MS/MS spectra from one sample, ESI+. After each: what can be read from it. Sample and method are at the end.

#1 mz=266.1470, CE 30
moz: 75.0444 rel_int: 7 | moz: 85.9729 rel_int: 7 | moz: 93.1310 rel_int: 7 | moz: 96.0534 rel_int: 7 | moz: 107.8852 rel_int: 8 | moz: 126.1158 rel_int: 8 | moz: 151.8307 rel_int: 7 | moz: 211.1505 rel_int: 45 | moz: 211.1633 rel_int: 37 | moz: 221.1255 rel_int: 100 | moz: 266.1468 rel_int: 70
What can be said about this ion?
Losses from the precursor: CH3NO to 221.1255. Small ions: 75.0444 C3H7O2+. RT = 20.5 min

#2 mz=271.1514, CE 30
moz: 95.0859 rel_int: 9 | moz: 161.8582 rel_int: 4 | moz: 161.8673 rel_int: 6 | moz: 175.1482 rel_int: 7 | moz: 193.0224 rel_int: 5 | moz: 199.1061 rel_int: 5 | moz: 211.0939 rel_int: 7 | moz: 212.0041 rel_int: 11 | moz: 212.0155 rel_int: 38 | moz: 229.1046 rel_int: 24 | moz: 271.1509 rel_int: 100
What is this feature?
Losses from the precursor: C3H6 to 229.1046. Small ions: 95.0859 C7H11+. RT = 20.5 min

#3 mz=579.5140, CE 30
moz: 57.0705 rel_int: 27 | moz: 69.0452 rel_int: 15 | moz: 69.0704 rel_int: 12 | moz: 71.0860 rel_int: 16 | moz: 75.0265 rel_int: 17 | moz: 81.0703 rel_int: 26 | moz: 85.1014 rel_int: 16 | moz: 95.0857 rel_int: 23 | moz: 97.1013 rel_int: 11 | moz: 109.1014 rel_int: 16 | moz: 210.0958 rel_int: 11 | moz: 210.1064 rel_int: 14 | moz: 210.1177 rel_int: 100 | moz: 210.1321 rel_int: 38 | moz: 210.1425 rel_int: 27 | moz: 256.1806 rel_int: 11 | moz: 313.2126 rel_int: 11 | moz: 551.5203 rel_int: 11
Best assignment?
Losses from the precursor: CO to 551.5203. Small ions: 109.1014 C8H13+, 97.1013 C7H13+, 95.0857 C7H11+, 85.1014 C6H13+, 81.0703 C6H9+, 71.0860 C5H11+, 69.0704 C5H9+, 69.0452 C3H5N2+. RT = 20.5 min

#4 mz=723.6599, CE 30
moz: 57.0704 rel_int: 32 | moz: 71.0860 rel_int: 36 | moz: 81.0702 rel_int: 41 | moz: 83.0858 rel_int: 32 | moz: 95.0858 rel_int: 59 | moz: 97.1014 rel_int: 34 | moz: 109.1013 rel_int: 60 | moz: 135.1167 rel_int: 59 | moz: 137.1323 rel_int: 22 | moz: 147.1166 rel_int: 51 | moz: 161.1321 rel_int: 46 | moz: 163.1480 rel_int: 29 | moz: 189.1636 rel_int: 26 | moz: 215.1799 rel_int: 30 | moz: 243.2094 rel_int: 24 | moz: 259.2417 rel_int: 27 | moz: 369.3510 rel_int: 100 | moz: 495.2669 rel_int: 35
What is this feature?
Small ions: 163.1480 C12H19+, 147.1166 C11H15+, 137.1323 C10H17+, 135.1167 C10H15+, 109.1013 C8H13+, 97.1014 C7H13+, 95.0858 C7H11+, 83.0858 C6H11+, 81.0702 C6H9+, 71.0860 C5H11+, 57.0704 C4H9+. The spectrum may be mixed. RT = 20.5 min

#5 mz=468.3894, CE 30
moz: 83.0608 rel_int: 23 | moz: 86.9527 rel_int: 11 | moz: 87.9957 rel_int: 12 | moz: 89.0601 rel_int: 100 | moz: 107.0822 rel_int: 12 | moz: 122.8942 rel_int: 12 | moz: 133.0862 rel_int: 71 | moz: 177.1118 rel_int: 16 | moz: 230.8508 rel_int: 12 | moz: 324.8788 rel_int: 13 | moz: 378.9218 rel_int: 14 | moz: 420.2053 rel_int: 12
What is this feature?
Tentative composition C24H54NO7+. This spectrum alone may not be enough to confirm it. Estimated probability 0.73. RT = 20.5 min

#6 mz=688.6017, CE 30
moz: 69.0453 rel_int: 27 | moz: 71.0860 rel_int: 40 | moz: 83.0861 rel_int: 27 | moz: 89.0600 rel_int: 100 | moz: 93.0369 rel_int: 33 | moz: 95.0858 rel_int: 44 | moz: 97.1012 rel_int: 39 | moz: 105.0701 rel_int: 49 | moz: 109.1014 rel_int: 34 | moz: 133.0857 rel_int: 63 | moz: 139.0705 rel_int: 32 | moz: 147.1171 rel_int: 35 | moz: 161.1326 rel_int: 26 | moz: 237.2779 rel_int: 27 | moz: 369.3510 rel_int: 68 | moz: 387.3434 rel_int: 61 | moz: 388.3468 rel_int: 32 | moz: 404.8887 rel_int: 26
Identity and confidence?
Tentative composition C47H78NO2+. Estimated probability 0.55. The spectrum may be mixed. RT = 20.5 min.
Fragment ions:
  71.0860 = C5H11+
  83.0861 = C6H11+
  95.0858 = C7H11+
  97.1012 = C7H13+
  105.0701 = C8H9+
  109.1014 = C8H13+
  147.1171 = C11H15+
  161.1326 = C12H17+
  369.3510 = C27H45+

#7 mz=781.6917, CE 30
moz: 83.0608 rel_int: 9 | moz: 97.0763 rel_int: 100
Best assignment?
Small ions: 97.0763 C5H9N2+, 83.0608 C4H7N2+. RT = 20.5 min

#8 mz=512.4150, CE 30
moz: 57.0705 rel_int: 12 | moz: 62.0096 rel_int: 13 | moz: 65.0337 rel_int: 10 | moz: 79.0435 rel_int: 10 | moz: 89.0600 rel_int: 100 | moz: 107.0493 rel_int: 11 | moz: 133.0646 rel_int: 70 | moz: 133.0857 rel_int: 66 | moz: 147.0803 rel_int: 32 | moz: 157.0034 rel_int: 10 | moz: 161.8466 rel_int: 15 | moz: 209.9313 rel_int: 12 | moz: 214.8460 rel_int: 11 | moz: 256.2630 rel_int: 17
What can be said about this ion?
Tentative composition C26H58NO8+. This spectrum alone may not be enough to confirm it. Estimated probability 0.74. The spectrum may be mixed. RT = 20.5 min.
Fragment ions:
  57.0705 = C4H9+
  89.0600 = C4H9O2+
  107.0493 = C7H7O+
  133.0646 = C9H9O+
  133.0857 = C6H13O3+
  147.0803 = C10H11O+
  256.2630 = C16H34NO+
Ranked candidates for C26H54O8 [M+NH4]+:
  0.45 Dodecylheptaglycol, CCCCCCCCCCCCOCCOCCOCCOCCOCCOCCOCCO
  0.55 something else

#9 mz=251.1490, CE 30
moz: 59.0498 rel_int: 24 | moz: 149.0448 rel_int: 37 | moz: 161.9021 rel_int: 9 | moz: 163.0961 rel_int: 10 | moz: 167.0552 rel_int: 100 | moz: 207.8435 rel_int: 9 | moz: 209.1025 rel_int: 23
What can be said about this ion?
Likely siloxane background ion. Estimated probability 0.95. RT = 20.5 min

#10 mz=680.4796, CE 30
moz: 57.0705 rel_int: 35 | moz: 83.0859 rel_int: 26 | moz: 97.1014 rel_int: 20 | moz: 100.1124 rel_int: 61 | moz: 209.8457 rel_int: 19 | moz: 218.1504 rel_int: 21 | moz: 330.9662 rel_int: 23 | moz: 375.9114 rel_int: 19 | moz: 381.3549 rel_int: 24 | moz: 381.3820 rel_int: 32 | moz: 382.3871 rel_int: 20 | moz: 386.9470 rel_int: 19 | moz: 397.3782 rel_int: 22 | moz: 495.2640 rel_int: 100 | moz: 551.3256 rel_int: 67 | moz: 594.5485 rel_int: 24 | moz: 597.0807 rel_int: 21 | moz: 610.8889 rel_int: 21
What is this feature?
Tentative composition C42H67NO4P+. This ion alone may not settle the call. RT = 20.5 min

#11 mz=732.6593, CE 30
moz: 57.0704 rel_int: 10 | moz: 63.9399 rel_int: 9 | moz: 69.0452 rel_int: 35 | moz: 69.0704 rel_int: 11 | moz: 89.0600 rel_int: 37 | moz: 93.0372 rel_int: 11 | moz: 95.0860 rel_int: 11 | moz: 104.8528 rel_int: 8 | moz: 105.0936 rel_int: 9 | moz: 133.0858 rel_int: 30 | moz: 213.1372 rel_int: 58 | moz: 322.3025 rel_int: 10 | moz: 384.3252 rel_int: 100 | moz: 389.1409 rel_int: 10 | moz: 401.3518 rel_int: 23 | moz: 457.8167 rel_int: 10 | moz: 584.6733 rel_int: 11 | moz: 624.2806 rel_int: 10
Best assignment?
Small ions: 133.0858 C6H13O3+, 95.0860 C7H11+, 89.0600 C4H9O2+, 69.0704 C5H9+, 69.0452 C3H5N2+, 57.0704 C4H9+. Possible markers: 133.0858 (polyethylene glycol unit), 89.0600 (polyethylene glycol unit). RT = 20.5 min

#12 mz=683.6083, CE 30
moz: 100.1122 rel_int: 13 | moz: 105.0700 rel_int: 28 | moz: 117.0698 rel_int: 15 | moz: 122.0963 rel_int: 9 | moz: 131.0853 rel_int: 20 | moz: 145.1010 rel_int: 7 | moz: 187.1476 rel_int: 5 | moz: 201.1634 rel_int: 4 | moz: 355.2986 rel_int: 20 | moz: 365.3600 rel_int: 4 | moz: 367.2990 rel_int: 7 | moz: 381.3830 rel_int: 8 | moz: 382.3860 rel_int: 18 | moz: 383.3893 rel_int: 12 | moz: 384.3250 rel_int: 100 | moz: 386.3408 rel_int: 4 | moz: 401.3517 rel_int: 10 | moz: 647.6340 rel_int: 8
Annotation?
Small ions: 145.1010 C11H13+, 131.0853 C10H11+, 122.0963 C8H12N+, 117.0698 C9H9+, 105.0700 C8H9+, 100.1122 C6H14N+. RT = 20.5 min

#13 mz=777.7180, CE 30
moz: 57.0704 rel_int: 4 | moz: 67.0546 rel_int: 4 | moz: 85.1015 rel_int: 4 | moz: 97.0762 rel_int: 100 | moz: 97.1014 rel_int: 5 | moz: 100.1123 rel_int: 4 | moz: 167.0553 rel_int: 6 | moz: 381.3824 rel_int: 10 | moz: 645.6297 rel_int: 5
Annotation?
Small ions: 97.1014 C7H13+, 97.0762 C5H9N2+. RT = 20.5 min

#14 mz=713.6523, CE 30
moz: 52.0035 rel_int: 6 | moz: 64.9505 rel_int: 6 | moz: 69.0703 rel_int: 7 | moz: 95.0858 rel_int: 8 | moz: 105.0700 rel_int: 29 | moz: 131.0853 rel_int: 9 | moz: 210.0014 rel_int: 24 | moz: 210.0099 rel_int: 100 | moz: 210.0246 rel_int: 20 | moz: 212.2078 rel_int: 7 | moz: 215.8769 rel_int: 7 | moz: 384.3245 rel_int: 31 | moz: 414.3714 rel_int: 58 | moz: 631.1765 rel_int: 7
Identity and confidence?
Small ions: 131.0853 C10H11+, 105.0700 C8H9+, 95.0858 C7H11+, 69.0703 C5H9+. RT = 20.5 min

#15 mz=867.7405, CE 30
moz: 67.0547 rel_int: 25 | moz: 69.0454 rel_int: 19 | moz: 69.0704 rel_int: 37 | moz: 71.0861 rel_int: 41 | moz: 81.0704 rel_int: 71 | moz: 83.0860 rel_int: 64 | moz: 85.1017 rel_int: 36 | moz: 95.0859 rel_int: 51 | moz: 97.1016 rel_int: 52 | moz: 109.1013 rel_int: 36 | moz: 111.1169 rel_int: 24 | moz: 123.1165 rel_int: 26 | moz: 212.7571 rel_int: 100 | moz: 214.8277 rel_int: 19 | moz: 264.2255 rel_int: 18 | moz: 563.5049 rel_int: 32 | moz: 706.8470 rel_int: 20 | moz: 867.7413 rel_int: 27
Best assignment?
Composition C54H100NaO6+; not identified further. Likely class: Glycerolipids. This ion alone may not settle the call. Estimated probability 0.98. RT = 20.5 min.
Fragment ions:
  67.0547 = C5H7+
  69.0704 = C5H9+
  71.0861 = C5H11+
  81.0704 = C6H9+
  83.0860 = C6H11+
  85.1017 = C6H13+
  95.0859 = C7H11+
  97.1016 = C7H13+
  109.1013 = C8H13+
  111.1169 = C8H15+
  123.1165 = C9H15+
  563.5049 = C36H67O4+
  867.7413 = precursor

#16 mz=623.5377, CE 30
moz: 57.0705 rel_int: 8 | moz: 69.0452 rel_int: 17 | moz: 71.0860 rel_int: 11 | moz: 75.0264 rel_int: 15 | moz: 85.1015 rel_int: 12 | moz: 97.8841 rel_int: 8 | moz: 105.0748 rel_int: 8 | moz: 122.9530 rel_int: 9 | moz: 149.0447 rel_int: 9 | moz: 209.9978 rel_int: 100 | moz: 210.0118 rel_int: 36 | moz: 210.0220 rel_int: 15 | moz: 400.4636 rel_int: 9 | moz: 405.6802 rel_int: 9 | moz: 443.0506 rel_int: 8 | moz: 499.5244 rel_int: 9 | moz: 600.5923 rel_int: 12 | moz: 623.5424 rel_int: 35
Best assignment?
Small ions: 149.0447 C5H9O5+, 85.1015 C6H13+, 71.0860 C5H11+, 69.0452 C3H5N2+. RT = 20.5 min

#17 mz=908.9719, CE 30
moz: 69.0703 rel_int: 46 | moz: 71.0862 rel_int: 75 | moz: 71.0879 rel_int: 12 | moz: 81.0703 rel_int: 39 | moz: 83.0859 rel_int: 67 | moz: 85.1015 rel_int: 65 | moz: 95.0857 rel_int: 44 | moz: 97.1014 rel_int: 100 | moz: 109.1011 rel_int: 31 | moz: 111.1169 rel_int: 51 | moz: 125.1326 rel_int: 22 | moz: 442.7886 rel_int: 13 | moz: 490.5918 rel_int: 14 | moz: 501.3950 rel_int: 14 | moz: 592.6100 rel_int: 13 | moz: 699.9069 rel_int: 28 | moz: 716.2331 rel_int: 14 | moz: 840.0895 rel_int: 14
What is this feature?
Small ions: 125.1326 C9H17+, 111.1169 C8H15+, 109.1011 C8H13+, 97.1014 C7H13+, 95.0857 C7H11+, 85.1015 C6H13+, 83.0859 C6H11+, 81.0703 C6H9+, 69.0703 C5H9+. RT = 20.5 min

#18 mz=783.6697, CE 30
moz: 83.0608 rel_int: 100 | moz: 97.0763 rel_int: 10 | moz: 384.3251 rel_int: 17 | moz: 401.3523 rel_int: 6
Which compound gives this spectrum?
Small ions: 97.0763 C5H9N2+, 83.0608 C4H7N2+. RT = 20.5 min

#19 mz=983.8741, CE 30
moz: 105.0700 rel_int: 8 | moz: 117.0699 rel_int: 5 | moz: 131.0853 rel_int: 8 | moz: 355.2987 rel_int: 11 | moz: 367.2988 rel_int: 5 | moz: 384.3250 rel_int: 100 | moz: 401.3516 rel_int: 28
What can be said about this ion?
Small ions: 131.0853 C10H11+, 105.0700 C8H9+. RT = 20.5 min

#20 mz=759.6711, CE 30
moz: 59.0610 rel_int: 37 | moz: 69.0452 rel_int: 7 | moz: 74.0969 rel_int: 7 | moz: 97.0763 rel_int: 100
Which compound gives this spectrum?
Small ions: 97.0763 C5H9N2+, 74.0969 C4H12N+, 69.0452 C3H5N2+. The spectrum may be mixed. RT = 20.5 min

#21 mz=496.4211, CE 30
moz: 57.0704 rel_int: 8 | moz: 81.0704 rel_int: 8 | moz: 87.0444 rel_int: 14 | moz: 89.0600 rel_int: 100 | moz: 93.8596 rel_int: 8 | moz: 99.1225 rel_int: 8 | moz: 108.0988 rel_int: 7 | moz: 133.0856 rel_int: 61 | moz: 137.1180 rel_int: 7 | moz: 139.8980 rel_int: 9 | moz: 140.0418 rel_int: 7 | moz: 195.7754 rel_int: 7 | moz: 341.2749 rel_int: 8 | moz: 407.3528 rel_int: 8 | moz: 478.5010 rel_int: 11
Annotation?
Tentatively 3,6,9,12,15,18-Hexaoxadotriacontan-1-ol, CCCCCCCCCCCCCCOCCOCCOCCOCCOCCOCCO or a related isomer (C26H54O7, [M+NH4]+). Estimated probability 0.62. RT = 20.5 min.
Fragment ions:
  57.0704 = C4H9+
  81.0704 = C6H9+
  87.0444 = C4H7O2+
  407.3528 = C26H47O3+ (H11NO4 lost)
Ranked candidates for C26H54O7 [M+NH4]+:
  0.62 3,6,9,12,15,18-Hexaoxadotriacontan-1-ol, CCCCCCCCCCCCCCOCCOCCOCCOCCOCCOCCO
  0.38 something else

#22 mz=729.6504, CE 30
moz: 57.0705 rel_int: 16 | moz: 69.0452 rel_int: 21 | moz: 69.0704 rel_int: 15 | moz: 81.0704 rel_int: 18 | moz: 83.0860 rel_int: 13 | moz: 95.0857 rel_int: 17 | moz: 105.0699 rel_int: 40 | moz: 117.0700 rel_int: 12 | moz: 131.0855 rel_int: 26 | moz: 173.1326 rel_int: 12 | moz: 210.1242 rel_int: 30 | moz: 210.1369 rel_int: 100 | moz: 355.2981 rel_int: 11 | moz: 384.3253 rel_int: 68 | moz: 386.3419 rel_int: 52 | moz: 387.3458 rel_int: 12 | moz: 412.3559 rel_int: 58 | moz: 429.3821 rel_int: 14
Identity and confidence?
Small ions: 173.1326 C13H17+, 131.0855 C10H11+, 117.0700 C9H9+, 105.0699 C8H9+, 95.0857 C7H11+, 83.0860 C6H11+, 81.0704 C6H9+, 69.0704 C5H9+, 69.0452 C3H5N2+. Ranked ion formulas (unconfirmed): C46H85N2O4+ 0.32. RT = 20.5 min

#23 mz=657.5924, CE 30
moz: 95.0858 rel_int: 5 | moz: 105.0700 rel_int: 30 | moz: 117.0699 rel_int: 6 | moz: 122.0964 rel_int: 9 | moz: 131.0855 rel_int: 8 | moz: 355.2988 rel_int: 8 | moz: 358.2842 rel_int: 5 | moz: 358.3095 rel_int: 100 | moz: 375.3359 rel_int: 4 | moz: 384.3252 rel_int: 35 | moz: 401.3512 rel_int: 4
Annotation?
Tentative composition C42H77N2O3+. RT = 20.5 min

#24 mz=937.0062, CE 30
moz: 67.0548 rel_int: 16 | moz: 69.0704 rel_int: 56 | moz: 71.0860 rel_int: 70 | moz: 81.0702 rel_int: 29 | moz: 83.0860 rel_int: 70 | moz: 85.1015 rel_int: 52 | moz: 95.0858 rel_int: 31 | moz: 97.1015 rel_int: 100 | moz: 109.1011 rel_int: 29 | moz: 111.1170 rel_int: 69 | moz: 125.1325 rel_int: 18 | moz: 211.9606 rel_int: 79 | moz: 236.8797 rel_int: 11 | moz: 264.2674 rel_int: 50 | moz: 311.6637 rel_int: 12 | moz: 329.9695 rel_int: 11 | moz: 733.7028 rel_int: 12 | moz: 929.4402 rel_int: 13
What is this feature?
Small ions: 125.1325 C9H17+, 111.1170 C8H15+, 109.1011 C8H13+, 97.1015 C7H13+, 95.0858 C7H11+, 85.1015 C6H13+, 83.0860 C6H11+, 81.0702 C6H9+, 71.0860 C5H11+, 69.0704 C5H9+. RT = 20.5 min

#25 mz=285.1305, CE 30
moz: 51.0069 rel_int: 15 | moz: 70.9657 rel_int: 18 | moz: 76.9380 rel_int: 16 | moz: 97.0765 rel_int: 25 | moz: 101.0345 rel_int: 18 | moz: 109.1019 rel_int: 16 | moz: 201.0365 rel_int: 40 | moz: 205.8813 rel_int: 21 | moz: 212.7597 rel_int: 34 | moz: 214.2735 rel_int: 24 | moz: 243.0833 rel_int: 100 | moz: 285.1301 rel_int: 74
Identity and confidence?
Losses from the precursor: C3H6 to 243.0833. Small ions: 101.0345 C3H5N2O2+. RT = 20.5 min

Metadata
Mass spectrometer: Thermo Q Exactive HF-X Orbitrap
Run type: pooled QC
Method: reversed phase C30, polarity switching
Sample metadata: chromatography: Reversed phase; Thermo Accucore C30 (150 x 2.1 mm, 2.6 µm); sample source: Plasma VLDL Fraction; material: Blood (plasma)
Title: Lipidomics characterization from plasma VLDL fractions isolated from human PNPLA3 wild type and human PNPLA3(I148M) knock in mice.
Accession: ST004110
